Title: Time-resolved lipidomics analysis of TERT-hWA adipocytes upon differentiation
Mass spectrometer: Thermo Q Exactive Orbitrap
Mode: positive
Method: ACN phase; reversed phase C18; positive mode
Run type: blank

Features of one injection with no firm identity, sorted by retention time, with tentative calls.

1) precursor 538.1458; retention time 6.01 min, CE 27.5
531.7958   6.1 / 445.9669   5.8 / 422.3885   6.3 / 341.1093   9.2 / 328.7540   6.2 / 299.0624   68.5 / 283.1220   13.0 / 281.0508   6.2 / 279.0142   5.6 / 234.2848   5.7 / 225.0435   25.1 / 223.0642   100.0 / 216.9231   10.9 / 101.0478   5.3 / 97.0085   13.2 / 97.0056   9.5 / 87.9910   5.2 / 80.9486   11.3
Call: Reads as siloxane background ion.

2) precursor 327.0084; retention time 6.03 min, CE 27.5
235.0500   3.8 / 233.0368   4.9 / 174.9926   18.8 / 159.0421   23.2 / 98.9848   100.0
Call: Ion formula probably C9H19Cl3O4P+.

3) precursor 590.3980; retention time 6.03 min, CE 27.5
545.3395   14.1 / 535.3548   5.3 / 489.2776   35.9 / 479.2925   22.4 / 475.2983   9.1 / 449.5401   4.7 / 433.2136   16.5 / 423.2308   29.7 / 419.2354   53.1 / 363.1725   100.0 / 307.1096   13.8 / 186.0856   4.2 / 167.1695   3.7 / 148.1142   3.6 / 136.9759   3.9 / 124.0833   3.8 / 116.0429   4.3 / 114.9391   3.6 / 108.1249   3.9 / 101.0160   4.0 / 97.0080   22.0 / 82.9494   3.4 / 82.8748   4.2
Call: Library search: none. Formula candidates: C34H57NO5P+ (score 0.48, explains 70%). Neutral losses: C2H7N to 545.3395.

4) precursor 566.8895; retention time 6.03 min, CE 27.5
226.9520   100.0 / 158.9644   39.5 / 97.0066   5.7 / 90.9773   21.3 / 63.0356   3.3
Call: Reads as inorganic or metal-containing ion.

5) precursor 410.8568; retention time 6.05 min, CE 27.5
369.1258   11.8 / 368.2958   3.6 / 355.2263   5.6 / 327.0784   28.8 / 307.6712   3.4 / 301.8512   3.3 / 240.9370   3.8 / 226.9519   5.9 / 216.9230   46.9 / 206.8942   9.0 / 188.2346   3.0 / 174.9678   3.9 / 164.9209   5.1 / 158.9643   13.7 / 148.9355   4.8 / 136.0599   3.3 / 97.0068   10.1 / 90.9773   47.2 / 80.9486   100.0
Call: Probably not a sample metabolite as such: salt cluster ion, C4H4O8Cl2Na7+.

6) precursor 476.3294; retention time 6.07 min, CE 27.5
463.2983   10.3 / 459.3036   4.2 "C28H44O3P+ (NH3 lost)" / 407.2356   22.8 / 403.2406   28.5 "C24H36O3P+ (C4H11N lost)" / 347.1778   100.0 "C20H28O3P+" / 291.1150   17.5 "C16H20O3P+" / 66.0379   5.2
Call: [M+NH4]+ of C28H43O3P; best candidate, uncertain: bis(2,4-ditert-butylphenyl) hydrogen phosphite, CC(C)(C)c1ccc(OP(O)Oc2ccc(C(C)(C)C)cc2C(C)(C)C)c(C(C)(C)C)c1.
Structure candidates for C28H43O3P [M+NH4]+, most likely first: bis(2,4-ditert-butylphenyl) hydrogen phosphite, CC(C)(C)c1ccc(OP(O)Oc2ccc(C(C)(C)C)cc2C(C)(C)C)c(C(C)(C)C)c1, p=57% | none of these, p=43%

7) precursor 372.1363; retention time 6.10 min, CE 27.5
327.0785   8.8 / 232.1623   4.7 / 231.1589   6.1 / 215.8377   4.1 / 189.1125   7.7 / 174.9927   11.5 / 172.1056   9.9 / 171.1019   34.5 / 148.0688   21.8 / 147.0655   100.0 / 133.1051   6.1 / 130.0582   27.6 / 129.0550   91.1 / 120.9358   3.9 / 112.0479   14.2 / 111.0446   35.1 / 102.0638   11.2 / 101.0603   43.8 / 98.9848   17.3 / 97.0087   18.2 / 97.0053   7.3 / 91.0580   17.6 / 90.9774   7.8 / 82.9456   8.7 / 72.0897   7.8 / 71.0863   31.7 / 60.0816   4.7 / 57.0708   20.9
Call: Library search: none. Formula candidates: C19H19FN3O4+ (score 0.18, explains 52%). Low-mass fragments fit 171.1019 C9H15O3+, 147.0655 C6H11O4+, 129.0550 C6H9O3+, 111.0446 C6H7O2+, 101.0603 C5H9O2+. The spectrum may be mixed.

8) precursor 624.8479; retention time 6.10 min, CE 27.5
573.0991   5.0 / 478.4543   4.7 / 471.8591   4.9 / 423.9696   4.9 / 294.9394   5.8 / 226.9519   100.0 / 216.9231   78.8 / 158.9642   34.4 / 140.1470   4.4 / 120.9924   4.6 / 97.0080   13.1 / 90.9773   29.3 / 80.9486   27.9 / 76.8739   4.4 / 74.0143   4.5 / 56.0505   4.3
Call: Reads as inorganic or metal-containing ion.

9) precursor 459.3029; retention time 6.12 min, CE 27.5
407.2355   29.8 / 403.2406   6.6 "C24H36O3P+ (C4H8 lost)" / 351.1725   10.4 / 347.1777   100.0 "C20H28O3P+" / 291.1150   56.5 "C16H20O3P+" / 235.0522   13.1 "C12H12O3P+" / 57.0707   8.3 "C4H9+"
Call: [M+H]+ of C28H43O3P; best candidate, uncertain: bis(2,4-ditert-butylphenyl) hydrogen phosphite, CC(C)(C)c1ccc(OP(O)Oc2ccc(C(C)(C)C)cc2C(C)(C)C)c(C(C)(C)C)c1.
Structure candidates for C28H43O3P [M+H]+, most likely first: bis(2,4-ditert-butylphenyl) hydrogen phosphite, CC(C)(C)c1ccc(OP(O)Oc2ccc(C(C)(C)C)cc2C(C)(C)C)c(C(C)(C)C)c1, p=60% | none of these, p=40%

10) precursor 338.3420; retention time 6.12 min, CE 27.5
338.3423   100.0 "C22H44NO+ (precursor)" / 316.3216   3.3 / 256.2640   53.8 "C16H34NO+ (C6H10 lost)" / 164.9208   3.6 / 97.0085   2.1 / 83.0862   2.5 "C6H11+"
Call: C22H44NO+; most likely C22H43NO as [M+H]+. No structure assigned.
Structure candidates for C22H43NO [M+H]+, most likely first: N-cyclohexylhexadecanamide, CCCCCCCCCCCCCCCC(=O)NC1CCCCC1, p=11% | none of these, p=89%

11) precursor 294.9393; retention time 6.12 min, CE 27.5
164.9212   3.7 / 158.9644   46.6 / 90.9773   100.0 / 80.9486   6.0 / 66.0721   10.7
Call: Reads as inorganic or metal-containing ion.

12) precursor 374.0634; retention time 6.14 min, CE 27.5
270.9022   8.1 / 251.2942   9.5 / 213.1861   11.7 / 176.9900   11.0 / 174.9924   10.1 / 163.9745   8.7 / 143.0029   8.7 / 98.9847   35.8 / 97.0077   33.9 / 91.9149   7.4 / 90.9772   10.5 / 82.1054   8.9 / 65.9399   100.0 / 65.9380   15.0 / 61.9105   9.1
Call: Reads as inorganic or metal-containing ion. A better scan would help confirm this.

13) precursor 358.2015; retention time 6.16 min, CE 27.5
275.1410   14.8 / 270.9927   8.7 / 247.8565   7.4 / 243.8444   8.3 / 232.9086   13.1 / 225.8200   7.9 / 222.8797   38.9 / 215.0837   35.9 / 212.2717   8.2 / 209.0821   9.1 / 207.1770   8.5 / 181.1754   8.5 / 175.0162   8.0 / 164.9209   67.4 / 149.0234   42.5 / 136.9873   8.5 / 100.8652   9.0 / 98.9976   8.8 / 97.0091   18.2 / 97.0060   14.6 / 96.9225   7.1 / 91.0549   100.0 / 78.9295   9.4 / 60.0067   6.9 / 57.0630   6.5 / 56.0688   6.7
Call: Ion formula probably C21H28NO4+. This spectrum alone may not be enough to confirm it. Some main peaks are unassigned, so the spectrum may be mixed.

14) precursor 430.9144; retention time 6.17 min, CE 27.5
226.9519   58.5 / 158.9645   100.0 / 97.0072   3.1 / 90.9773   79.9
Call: Probably not a sample metabolite as such: salt cluster ion, C6H6O12Na7+.

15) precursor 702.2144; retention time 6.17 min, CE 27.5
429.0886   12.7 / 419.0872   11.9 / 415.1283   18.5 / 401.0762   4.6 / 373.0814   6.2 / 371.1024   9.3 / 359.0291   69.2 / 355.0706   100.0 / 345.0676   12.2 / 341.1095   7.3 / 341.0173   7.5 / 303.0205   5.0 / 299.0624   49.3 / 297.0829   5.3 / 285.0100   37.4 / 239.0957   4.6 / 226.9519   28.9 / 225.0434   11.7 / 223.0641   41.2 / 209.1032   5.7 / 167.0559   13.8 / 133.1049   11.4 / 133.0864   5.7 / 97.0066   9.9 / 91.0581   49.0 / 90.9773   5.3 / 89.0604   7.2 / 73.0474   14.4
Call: Reads as siloxane background ion.

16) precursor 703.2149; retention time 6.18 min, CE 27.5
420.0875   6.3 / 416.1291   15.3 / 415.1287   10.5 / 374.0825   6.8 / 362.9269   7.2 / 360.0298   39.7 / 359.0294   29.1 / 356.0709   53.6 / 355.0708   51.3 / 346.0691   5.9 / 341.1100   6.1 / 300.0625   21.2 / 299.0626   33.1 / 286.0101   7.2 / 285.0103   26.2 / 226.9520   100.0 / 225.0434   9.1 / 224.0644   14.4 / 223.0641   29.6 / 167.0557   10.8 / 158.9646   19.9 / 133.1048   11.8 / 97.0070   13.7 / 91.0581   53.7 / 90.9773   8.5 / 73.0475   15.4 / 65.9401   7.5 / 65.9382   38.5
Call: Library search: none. No confident formula.

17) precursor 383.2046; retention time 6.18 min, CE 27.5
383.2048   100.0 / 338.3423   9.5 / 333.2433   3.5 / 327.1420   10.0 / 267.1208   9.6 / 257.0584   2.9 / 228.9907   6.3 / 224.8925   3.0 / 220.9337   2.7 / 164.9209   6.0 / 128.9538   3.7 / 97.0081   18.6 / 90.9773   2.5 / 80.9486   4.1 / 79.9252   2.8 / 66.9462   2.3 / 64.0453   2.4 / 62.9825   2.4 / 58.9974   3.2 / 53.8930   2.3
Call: Ion formula probably C18H32NaO7+.

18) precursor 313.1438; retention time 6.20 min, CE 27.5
215.0837   6.8 / 209.0814   6.2 "C11H13O4+" / 191.0708   4.8 "C11H11O3+" / 159.0209   7.6 / 149.0237   29.9 "C8H5O3+" / 91.0549   100.0 "C7H7+" / 59.0500   4.5 "C3H7O+" / 57.0708   3.2
Call: [M+H]+ of C19H20O4; probably Benzyl butyl phthalate, CCCCOC(=O)c1ccccc1C(=O)OCc1ccccc1 or a near isomer.
Structure candidates for C19H20O4 [M+H]+, most likely first: Benzyl butyl phthalate, CCCCOC(=O)c1ccccc1C(=O)OCc1ccccc1, p=83% | none of these, p=17%

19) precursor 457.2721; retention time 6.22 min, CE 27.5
457.2778   17.3 "C26H42KO4+ (precursor)" / 401.2693   15.7 / 345.2068   47.5 / 289.1440   40.5 / 247.1697   100.0 "C16H23O2+" / 191.1070   30.7 "C12H15O2+" / 180.1147   7.6 / 179.1071   8.6 "C11H15O2+" / 135.0444   6.1 "C8H7O2+" / 107.9673   4.3 / 97.0087   4.1 / 97.0057   5.4 "C3H6KO+" / 80.9486   3.0 / 66.0836   14.2 / 66.0816   16.0 / 57.0708   15.5 "C4H9+"
Call: C26H42KO4+; most likely C26H42O4 as [M+K]+. No structure assigned. Another ion of the same compound would help confirm this. The spectrum may be mixed.
